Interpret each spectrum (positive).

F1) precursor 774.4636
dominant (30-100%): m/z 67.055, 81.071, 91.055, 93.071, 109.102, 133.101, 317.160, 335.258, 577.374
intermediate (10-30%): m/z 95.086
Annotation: C39H68NO14+; most likely C39H64O14 as [M+NH4]+. No structure assigned. Confidence 0.81. Energy setting: 27.5.
Peak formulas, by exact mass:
67.055 = C5H7+
81.071 = C6H9+
91.055 = C7H7+
93.071 = C7H9+
95.086 = C7H11+
109.102 = C8H13+
133.101 = C10H13+
317.160 = C15H25O7+
335.258 = C21H35O3+
577.374 = C33H53O8+

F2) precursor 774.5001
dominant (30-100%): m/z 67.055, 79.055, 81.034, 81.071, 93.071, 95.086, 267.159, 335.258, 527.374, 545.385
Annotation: By mass alone: 95.086 C7H11+. Energy setting: 27.5.

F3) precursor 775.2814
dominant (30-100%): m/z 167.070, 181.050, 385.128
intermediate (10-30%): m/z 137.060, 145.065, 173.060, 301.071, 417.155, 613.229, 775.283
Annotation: C38H47O17+; most likely C38H46O17 as [M+H]+. No structure assigned. Likely class: Lignan glycosides. Confidence 0.81. Energy setting: 27.5.
Peak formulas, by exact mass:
137.060 = C8H9O2+
145.065 = C10H9O+
167.070 = C9H11O3+
173.060 = C11H9O2+
181.050 = C9H9O4+
301.071 = C16H13O6+
385.128 = C21H21O7+
417.155 = C22H25O8+
613.229 = C32H37O12+
775.283 = C38H47O17+ precursor

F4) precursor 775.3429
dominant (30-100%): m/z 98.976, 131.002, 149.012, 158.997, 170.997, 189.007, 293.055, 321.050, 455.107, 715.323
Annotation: Losses from the precursor: C2H4O2 to 715.323. Energy setting: 27.5.

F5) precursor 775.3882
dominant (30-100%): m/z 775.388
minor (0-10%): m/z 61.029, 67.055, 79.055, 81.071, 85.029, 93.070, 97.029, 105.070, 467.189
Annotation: By mass alone: 105.070 C8H9+, 97.029 C5H5O2+, 93.070 C7H9+, 85.029 C4H5O2+. Energy setting: 27.5.

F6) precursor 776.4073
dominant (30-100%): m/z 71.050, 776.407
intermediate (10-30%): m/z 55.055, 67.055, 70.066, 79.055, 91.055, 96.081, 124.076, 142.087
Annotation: By mass alone: 142.087 C7H12NO2+, 124.076 C7H10NO+, 96.081 C6H10N+, 91.055 C7H7+. Commonly read as 91.055 (benzyl or tropylium), though other structures fit. Energy setting: 27.5.

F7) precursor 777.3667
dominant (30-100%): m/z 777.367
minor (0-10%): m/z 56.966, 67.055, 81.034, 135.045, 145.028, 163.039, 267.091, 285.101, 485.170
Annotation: No annotation. Energy setting: 27.5.

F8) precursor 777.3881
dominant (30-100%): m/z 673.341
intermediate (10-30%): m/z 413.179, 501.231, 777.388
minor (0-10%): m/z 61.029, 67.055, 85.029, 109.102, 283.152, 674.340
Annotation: Ion formula probably C35H62NaO17+. Confidence 0.59. Energy setting: 27.5.
Peak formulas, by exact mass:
61.029 = C2H5O2+
67.055 = C5H7+
85.029 = C4H5O2+
109.102 = C8H13+
283.152 = C13H24NaO5+
413.179 = C18H30NaO9+
501.231 = C22H38NaO11+
673.341 = C31H54NaO14+
777.388 = C35H62NaO17+ precursor

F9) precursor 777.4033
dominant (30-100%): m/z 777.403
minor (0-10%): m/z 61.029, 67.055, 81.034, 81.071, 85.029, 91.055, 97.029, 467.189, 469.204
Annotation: By mass alone: 97.029 C5H5O2+, 91.055 C7H7+, 85.029 C4H5O2+, 81.071 C6H9+. Commonly read as 91.055 (benzyl or tropylium), though other structures fit. Energy setting: 27.5.

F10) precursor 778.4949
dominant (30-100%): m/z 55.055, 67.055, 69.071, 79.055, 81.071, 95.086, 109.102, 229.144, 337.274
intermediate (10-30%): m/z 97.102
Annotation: By mass alone: 109.102 C8H13+, 97.102 C7H13+, 95.086 C7H11+. Energy setting: 27.5.

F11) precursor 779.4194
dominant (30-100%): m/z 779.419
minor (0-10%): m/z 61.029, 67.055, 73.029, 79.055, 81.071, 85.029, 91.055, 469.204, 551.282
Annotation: Unknown. Energy setting: 27.5.

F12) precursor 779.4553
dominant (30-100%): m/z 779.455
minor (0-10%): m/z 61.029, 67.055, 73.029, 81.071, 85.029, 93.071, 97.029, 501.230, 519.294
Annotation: C40H68NaO13+; most likely C40H68O13 as [M+Na]+. No structure assigned. Confidence 0.81. Energy setting: 27.5.
Peak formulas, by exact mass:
61.029 = C2H5O2+
67.055 = C5H7+
73.029 = C3H5O2+
81.071 = C6H9+
85.029 = C4H5O2+
93.071 = C7H9+
97.029 = C5H5O2+
519.294 = C27H44NaO8+
779.455 = C40H68NaO13+ precursor

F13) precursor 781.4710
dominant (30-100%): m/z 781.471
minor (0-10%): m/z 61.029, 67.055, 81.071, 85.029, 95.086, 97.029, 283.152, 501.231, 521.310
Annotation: By mass alone: 97.029 C5H5O2+, 95.086 C7H11+. Energy setting: 27.5.

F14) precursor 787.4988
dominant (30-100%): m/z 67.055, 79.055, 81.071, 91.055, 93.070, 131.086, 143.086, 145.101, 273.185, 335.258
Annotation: By mass alone: 145.101 C11H13+, 143.086 C11H11+, 131.086 C10H11+, 93.070 C7H9+, 91.055 C7H7+. Commonly read as 91.055 (benzyl or tropylium), though other structures fit. Energy setting: 27.5.

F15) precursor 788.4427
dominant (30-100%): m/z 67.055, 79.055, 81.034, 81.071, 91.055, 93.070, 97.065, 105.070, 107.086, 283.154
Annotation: By mass alone: 107.086 C8H11+, 105.070 C8H9+, 97.065 C6H9O+, 93.070 C7H9+, 91.055 C7H7+. Commonly read as 91.055 (benzyl or tropylium), though other structures fit. Energy setting: 27.5.

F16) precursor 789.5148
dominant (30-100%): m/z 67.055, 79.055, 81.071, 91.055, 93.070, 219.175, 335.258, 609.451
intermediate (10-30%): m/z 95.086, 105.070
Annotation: Losses from the precursor: C6H12O6 to 609.451. By mass alone: 105.070 C8H9+, 95.086 C7H11+, 93.070 C7H9+, 91.055 C7H7+, 79.055 C6H7+. Commonly read as 91.055 (benzyl or tropylium), though other structures fit. Energy setting: 27.5.

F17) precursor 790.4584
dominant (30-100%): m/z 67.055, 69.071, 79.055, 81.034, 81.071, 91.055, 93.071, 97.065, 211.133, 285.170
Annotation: By mass alone: 97.065 C6H9O+, 93.071 C7H9+, 91.055 C7H7+. Commonly read as 91.055 (benzyl or tropylium), though other structures fit. Energy setting: 27.5.

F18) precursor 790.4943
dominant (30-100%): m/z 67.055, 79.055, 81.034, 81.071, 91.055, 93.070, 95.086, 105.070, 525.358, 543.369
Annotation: By mass alone: 105.070 C8H9+, 95.086 C7H11+, 93.070 C7H9+, 91.055 C7H7+. Commonly read as 91.055 (benzyl or tropylium), though other structures fit. Energy setting: 27.5.

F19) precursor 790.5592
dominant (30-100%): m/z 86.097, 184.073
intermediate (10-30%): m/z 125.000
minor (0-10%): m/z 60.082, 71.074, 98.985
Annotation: A weak lead: PC 34:2;O2, C42H80NO10P, [M+H]+. Confidence 0.64. Energy setting: 27.5.
Peak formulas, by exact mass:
60.082 = C3H10N+
86.097 = C5H12N+
98.985 = H4O4P+
125.000 = C2H6O4P+
184.073 = C5H15NO4P+

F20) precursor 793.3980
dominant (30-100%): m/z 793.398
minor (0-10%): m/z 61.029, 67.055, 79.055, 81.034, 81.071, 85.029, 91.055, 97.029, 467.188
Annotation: By mass alone: 97.029 C5H5O2+, 91.055 C7H7+, 81.034 C5H5O+. Commonly read as 91.055 (benzyl or tropylium), though other structures fit. Energy setting: 27.5.

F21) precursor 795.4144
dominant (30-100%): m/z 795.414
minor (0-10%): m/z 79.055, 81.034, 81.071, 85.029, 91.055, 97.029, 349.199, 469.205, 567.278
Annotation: By mass alone: 97.029 C5H5O2+, 91.055 C7H7+, 85.029 C4H5O2+. Commonly read as 91.055 (benzyl or tropylium), though other structures fit. Energy setting: 27.5.

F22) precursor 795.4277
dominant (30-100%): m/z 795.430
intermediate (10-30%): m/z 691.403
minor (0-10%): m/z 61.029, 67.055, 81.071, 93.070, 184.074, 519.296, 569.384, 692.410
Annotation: By mass alone: 93.070 C7H9+. Energy setting: 27.5.

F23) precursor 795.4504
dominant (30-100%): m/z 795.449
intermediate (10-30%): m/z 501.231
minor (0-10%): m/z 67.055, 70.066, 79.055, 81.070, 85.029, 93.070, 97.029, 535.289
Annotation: By mass alone: 97.029 C5H5O2+, 93.070 C7H9+, 81.070 C6H9+. Energy setting: 27.5.

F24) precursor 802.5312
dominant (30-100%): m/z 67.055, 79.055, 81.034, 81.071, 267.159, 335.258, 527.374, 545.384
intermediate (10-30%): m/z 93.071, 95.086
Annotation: By mass alone: 95.086 C7H11+, 93.071 C7H9+. Energy setting: 27.5.

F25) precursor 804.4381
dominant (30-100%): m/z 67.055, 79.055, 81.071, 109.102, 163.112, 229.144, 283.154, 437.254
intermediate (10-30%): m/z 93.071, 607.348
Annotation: Ion formula probably C39H66NO16+. Confidence 0.59. Energy setting: 27.5.
Peak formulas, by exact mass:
67.055 = C5H7+
79.055 = C6H7+
81.071 = C6H9+
93.071 = C7H9+
109.102 = C8H13+
163.112 = C11H15O+
229.144 = C12H21O4+
283.154 = C15H23O5+
437.254 = C24H37O7+
607.348 = C33H51O10+

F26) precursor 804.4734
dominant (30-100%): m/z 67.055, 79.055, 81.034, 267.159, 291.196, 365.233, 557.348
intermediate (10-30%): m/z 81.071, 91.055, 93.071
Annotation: By mass alone: 93.071 C7H9+, 91.055 C7H7+. Commonly read as 91.055 (benzyl or tropylium), though other structures fit. Energy setting: 27.5.

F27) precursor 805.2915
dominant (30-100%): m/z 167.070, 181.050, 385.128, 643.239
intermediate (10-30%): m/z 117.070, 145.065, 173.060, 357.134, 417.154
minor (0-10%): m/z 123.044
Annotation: C39H49O18+; most likely C39H48O18 as [M+H]+. No structure assigned. Likely class: Lignan glycosides. Confidence 0.83. Energy setting: 27.5.
Peak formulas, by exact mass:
117.070 = C9H9+
123.044 = C7H7O2+
145.065 = C10H9O+
167.070 = C9H11O3+
173.060 = C11H9O2+
181.050 = C9H9O4+
357.134 = C20H21O6+
385.128 = C21H21O7+
417.154 = C22H25O8+
643.239 = C33H39O13+

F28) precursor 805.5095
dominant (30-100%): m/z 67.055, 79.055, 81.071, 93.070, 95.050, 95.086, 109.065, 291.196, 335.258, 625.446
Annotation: Losses from the precursor: C6H12O6 to 625.446. By mass alone: 109.065 C7H9O+, 95.086 C7H11+, 95.050 C6H7O+, 93.070 C7H9+. Energy setting: 27.5.

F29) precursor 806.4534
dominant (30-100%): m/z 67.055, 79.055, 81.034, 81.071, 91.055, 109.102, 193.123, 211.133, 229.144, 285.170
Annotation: Ion formula probably C39H68NO16+. Confidence 0.77. Energy setting: 27.5.
Peak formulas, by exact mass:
67.055 = C5H7+
79.055 = C6H7+
81.034 = C5H5O+
81.071 = C6H9+
91.055 = C7H7+
109.102 = C8H13+
193.123 = C12H17O2+
211.133 = C12H19O3+
229.144 = C12H21O4+
285.170 = C15H25O5+

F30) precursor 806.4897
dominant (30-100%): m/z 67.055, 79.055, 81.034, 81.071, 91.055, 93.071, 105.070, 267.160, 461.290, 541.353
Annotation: By mass alone: 105.070 C8H9+, 93.071 C7H9+, 91.055 C7H7+. Commonly read as 91.055 (benzyl or tropylium), though other structures fit. Energy setting: 27.5.

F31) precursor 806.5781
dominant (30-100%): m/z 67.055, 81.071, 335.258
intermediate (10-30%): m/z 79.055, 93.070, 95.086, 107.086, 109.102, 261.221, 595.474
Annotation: By mass alone: 109.102 C8H13+, 107.086 C8H11+, 95.086 C7H11+, 93.070 C7H9+. Energy setting: 27.5.

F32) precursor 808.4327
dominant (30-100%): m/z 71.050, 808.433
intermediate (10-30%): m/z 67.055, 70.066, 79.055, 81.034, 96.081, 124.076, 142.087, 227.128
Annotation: By mass alone: 142.087 C7H12NO2+, 124.076 C7H10NO+, 96.081 C6H10N+. Energy setting: 27.5.

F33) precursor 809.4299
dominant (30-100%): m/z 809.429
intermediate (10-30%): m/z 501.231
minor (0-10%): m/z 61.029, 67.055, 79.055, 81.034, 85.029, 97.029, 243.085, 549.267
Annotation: By mass alone: 97.029 C5H5O2+. Energy setting: 27.5.

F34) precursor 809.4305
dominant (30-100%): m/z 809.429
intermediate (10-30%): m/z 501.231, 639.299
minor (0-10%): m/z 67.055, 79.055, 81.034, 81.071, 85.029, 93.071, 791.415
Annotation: By mass alone: 93.071 C7H9+. Energy setting: 27.5.

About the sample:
Species named by the depositors: Juncus setchuensis
Instrument: Q Exactive
Data set: Reference metabolome of Juncus setchuensis, several tissues, redundant spectra removed
